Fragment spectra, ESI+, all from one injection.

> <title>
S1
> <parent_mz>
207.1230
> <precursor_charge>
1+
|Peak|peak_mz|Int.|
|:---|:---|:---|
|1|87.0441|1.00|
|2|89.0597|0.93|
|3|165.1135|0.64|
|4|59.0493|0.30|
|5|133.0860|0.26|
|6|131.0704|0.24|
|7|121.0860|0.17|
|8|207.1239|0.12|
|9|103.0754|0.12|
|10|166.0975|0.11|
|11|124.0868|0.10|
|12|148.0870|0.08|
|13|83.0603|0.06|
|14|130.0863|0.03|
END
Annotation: Tentatively methyl 3-[2-(2-methoxyethoxy)ethoxy]propanoate, COCCOCCOCCC(=O)OC (C9H18O5, [M+H]+). Confidence 0.59. Elutes at 63 s.
Chance of each structure for C9H18O5 [M+H]+: methyl 3-[2-(2-methoxyethoxy)ethoxy]propanoate, COCCOCCOCCC(=O)OC: 59% | something else: 41%

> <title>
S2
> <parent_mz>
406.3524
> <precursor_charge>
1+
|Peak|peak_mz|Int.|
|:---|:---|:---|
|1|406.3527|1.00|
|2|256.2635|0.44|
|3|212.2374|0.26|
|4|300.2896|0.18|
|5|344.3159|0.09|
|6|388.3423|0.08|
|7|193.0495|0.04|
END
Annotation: Tentatively CCCCCCCCCCCCN(CCO)CCOCCOCCOCCO or a related isomer (C22H47NO5, [M+H]+). Likely class: Organonitrogen compounds. Confidence 0.69. Elutes at 61 s.
Chance of each structure for C22H47NO5 [M+H]+: CCCCCCCCCCCCN(CCO)CCOCCOCCOCCO: 69% | something else: 31%

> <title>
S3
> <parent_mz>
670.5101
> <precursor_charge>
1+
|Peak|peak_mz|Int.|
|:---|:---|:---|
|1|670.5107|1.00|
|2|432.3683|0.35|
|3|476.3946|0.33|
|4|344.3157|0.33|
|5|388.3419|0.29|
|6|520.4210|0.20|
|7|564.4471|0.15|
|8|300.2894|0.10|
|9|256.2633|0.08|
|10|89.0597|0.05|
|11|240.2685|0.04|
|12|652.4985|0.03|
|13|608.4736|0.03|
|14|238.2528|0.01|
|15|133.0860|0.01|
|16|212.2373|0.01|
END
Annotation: Formula candidates: C34H72NO11+, score 0.69. Small ions: 89.0597 C4H9O2+. Elutes at 62 s.

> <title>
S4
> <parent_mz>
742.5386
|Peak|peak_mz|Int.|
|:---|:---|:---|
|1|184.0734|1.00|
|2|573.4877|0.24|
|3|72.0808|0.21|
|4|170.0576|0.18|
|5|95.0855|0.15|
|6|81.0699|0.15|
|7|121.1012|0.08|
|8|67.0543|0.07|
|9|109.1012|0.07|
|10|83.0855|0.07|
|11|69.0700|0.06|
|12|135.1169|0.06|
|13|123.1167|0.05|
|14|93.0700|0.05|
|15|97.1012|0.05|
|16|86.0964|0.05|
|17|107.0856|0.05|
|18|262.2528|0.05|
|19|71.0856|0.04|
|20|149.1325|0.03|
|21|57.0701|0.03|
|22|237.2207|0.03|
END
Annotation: Tentative composition C41H77NO8P+. Likely class: Glycerophospholipids. Confidence 0.79. Elutes at 55 s.

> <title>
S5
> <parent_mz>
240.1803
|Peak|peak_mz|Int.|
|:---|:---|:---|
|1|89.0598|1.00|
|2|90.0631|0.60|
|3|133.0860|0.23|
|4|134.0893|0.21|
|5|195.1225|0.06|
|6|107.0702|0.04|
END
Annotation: Tentative composition C10H26NO5+. This spectrum alone may not be enough to confirm it. Some main peaks are unassigned, so the spectrum may be mixed. Elutes at 71 s.

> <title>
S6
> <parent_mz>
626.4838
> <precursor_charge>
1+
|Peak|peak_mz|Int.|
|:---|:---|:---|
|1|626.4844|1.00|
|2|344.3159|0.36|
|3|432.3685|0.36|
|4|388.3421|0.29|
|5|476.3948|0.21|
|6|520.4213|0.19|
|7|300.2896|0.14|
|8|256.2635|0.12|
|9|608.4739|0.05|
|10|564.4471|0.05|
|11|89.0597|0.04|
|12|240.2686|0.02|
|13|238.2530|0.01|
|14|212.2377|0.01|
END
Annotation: Formula candidates: C32H68NO10+, score 0.71. Precursor loses H2O to 608.4739. Small ions: 89.0597 C4H9O2+. Elutes at 62 s.

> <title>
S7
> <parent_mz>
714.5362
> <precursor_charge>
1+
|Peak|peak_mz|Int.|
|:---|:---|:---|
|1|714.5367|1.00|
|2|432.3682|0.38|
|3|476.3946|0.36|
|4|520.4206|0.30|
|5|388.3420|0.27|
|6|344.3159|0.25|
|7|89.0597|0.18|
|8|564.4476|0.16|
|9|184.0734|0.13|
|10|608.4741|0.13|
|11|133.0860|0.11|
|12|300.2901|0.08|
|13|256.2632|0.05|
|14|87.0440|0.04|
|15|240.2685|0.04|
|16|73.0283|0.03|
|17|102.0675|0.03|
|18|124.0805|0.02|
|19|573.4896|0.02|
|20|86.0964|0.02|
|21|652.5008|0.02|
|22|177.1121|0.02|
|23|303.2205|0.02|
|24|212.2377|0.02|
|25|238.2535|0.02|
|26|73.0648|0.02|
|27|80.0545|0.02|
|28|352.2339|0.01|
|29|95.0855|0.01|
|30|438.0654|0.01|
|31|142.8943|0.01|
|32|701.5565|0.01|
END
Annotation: Formula candidates: C36H76NO12+, score 0.30. Small ions: 133.0860 C6H13O3+, 89.0597 C4H9O2+, 87.0440 C4H7O2+, 86.0964 C5H12N+, 73.0283 C3H5O2+. Elutes at 63 s.

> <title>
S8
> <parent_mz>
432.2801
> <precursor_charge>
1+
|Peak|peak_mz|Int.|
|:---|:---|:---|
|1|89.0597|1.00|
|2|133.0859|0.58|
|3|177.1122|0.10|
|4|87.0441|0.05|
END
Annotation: [M+NH4]+ of C18H38O10, probably Nonaethylene glycol, OCCOCCOCCOCCOCCOCCOCCOCCOCCO. Likely class: Organooxygen compounds. Confidence 0.87. Elutes at 65 s.
Chance of each structure for C18H38O10 [M+NH4]+: Nonaethylene glycol, OCCOCCOCCOCCOCCOCCOCCOCCOCCO: 87% | something else: 13%

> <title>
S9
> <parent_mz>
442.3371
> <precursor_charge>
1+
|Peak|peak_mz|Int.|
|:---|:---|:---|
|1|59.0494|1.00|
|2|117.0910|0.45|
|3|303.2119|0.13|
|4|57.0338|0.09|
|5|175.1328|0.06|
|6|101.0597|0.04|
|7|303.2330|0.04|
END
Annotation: [M+NH4]+ of C21H44O8, probably PPG (7), CC(O)COC(C)COC(C)COC(C)COC(C)COC(C)COC(C)CO. Confidence 0.83. Elutes at 57 s.
Chance of each structure for C21H44O8 [M+NH4]+: PPG (7), CC(O)COC(C)COC(C)COC(C)COC(C)COC(C)COC(C)CO: 83% | CC(O)COCC(C)OCC(C)OCC(C)OCC(C)OCC(C)OCC(C)O: 3% | something else: 14%

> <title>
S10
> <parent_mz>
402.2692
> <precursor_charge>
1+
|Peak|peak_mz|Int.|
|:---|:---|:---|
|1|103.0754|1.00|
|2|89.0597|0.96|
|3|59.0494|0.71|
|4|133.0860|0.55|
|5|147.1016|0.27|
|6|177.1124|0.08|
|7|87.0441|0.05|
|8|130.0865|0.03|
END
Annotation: Tentatively COCCOCCOCCOCCOCCOCCOCCOCCO (C17H36O9, [M+NH4]+). Likely class: Organooxygen compounds. Confidence 0.69. Elutes at 63 s.
Chance of each structure for C17H36O9 [M+NH4]+: COCCOCCOCCOCCOCCOCCOCCOCCO: 69% | something else: 31%

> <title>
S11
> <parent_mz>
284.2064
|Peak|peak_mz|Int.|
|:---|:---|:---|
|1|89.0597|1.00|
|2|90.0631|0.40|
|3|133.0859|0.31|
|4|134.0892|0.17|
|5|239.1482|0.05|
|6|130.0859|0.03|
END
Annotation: Tentatively 3,6,9,12,15-Pentaoxaheptadecan-1-ol, CCOCCOCCOCCOCCOCCO (C12H26O6, [M+NH4]+). Likely class: Organooxygen compounds. Confidence 0.51. Elutes at 72 s.
Chance of each structure for C12H26O6 [M+NH4]+: 3,6,9,12,15-Pentaoxaheptadecan-1-ol, CCOCCOCCOCCOCCOCCO: 51% | something else: 49%

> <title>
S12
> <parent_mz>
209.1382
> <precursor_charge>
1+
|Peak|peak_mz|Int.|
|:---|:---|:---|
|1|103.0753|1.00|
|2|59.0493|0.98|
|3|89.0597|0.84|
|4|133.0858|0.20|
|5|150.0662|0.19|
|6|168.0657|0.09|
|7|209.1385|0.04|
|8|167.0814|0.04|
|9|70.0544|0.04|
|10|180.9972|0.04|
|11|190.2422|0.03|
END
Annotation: [M+H]+ of C9H20O5, probably COCCOCCOCCOCCO. Likely class: Organooxygen compounds. Confidence 0.82. Elutes at 65 s.
Chance of each structure for C9H20O5 [M+H]+: COCCOCCOCCOCCO: 82% | something else: 18%

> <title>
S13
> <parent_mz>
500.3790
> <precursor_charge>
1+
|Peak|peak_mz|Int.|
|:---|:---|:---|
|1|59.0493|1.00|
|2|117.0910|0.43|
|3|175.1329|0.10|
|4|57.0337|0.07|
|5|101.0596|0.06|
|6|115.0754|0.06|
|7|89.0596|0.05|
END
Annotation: [M+NH4]+ of C24H50O9, probably PPG (8), CC(O)COC(C)COC(C)COC(C)COC(C)COC(C)COC(C)COC(C)CO. Likely class: Organooxygen compounds. Confidence 0.71. Elutes at 56 s.
Chance of each structure for C24H50O9 [M+NH4]+: PPG (8), CC(O)COC(C)COC(C)COC(C)COC(C)COC(C)COC(C)COC(C)CO: 71% | CC(O)COC(C)COC(C)COC(C)COCC(C)OCC(C)OCC(C)OCC(C)O: 6% | something else: 23%

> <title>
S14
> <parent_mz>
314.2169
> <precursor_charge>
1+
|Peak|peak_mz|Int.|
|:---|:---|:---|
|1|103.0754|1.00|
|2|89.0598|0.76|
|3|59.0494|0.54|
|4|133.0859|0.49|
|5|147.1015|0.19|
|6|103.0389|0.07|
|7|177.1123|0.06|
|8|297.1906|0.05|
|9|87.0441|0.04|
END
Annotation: [M+NH4]+ of C13H28O7, probably hexaethylene glycol monomethyl ether, COCCOCCOCCOCCOCCOCCO. Likely class: Organooxygen compounds. Confidence 0.78. Elutes at 64 s.
Chance of each structure for C13H28O7 [M+NH4]+: hexaethylene glycol monomethyl ether, COCCOCCOCCOCCOCCOCCO: 78% | something else: 22%

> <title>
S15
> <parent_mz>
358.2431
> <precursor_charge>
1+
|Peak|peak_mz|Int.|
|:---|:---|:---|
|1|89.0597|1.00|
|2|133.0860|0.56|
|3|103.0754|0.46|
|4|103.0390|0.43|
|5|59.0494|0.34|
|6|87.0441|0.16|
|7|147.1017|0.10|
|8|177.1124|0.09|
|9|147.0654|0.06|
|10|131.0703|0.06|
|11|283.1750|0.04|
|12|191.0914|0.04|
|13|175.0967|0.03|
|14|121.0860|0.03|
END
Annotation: [M+NH4]+ of C15H32O8, probably COCCOCCOCCOCCOCCOCCOCCO. Likely class: Organooxygen compounds. Confidence 0.75. Elutes at 64 s.
Chance of each structure for C15H32O8 [M+NH4]+: COCCOCCOCCOCCOCCOCCOCCO: 75% | something else: 25%

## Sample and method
Sample origin: Komagataella phaffii
MS platform: Q Exactive HF
Preparation in this study: HILIC separation on ACQUITY UPLC BEH Amide column (2.1x100 mm, 1.7 um); A: water, 10 mM ammonium formate, 0.1% formic acid; B: 80% acetonitrile, same additives; Q Exactive HF, data-dependent MS/MS.
This injection: carbon isotope: 12C (unlabelled); method: HILIC BEH Amide, positive mode, ddMS2, Q Exactive HF
Title: Komagataella phaffii metabolites BEH Amide 10mM HCOONH4 15min
Repository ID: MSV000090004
